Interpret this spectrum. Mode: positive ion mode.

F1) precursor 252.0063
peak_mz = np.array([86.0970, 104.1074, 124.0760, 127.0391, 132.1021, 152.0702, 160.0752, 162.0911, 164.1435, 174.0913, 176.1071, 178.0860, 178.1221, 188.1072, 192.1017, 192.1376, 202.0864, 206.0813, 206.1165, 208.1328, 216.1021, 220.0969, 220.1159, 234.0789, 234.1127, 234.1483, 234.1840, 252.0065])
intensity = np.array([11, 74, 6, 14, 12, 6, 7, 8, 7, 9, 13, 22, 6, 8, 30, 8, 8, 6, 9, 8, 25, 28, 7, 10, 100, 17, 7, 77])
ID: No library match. No confident formula. It comes off at 39 s.

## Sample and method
Source given for the study: environmental samples
MS platform: Q Exactive
Preparation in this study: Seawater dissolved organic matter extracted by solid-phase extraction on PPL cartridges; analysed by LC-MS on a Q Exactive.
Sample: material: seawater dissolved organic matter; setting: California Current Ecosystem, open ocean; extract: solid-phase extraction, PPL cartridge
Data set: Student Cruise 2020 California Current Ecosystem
Keywords: DOM, Ocean, CCE
